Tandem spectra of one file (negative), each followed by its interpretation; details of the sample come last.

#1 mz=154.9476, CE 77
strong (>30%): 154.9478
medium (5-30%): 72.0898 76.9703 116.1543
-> Ion formula probably C2H3O4S2-. A better scan would help confirm this. The spectrum may be mixed. Observed at 18.0 min.

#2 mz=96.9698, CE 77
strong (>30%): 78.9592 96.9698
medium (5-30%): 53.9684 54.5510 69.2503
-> Ion formula probably CH2ClO3-. A better scan would help confirm this. Observed at 18.0 min.
Peak assignments: 96.9698 precursor; 78.9592 CClO2- loss of H2O
Structure candidates for CH3ClO3 [M-H]-, most likely first: chloromethanetriol, OC(O)(O)Cl 0.23; other 0.77

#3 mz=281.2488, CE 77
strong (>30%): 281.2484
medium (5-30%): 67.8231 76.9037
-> Ion formula C18H33O2-; adduct and structure open. A better scan would help confirm this. Observed at 18.0 min.

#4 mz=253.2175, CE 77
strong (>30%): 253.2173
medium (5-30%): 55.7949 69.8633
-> Ion formula C16H29O2-; adduct and structure open. A better scan would help confirm this. Observed at 18.0 min.

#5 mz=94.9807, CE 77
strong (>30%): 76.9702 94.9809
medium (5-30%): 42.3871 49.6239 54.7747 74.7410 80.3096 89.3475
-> Ion formula CH3O3S-; adduct and structure open. A better scan would help confirm this. Observed at 18.0 min.
Peak assignments: 94.9809 precursor; 76.9702 CHO2S- loss of H2O
Structure candidates for CH4O3S [M-H]-, most likely first: Methanesulfonic acid, CS(=O)(=O)O 0.26; C=S(=O)(O)O 0.06; hydroxymethanesulfinic acid, O=S(O)CO 0.03; other 0.65

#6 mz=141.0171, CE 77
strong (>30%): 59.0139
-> Ion formula probably C4H6NaO4-. Another ion of the same compound would help confirm this. Observed at 18.0 min.
Peak assignments: 59.0139 C2H3O2- loss of C2H3NaO2

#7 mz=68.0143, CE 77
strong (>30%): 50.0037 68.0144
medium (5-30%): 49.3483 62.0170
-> Likely formula C3H3NO ([M-H]-, ion C3H2NO-). Observed at 18.0 min.
Peak assignments: 68.0144 precursor; 50.0037 C3N- loss of H2O

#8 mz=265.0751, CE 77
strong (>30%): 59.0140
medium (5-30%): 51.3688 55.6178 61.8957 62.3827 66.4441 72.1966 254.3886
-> Ion formula C10H17O6S-; adduct and structure open. A better scan would help confirm this. Much of the strong signal is not assigned to this ion. Observed at 18.0 min.

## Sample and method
Mass spectrometer: Thermo Orbitrap Exploris 240
Preparation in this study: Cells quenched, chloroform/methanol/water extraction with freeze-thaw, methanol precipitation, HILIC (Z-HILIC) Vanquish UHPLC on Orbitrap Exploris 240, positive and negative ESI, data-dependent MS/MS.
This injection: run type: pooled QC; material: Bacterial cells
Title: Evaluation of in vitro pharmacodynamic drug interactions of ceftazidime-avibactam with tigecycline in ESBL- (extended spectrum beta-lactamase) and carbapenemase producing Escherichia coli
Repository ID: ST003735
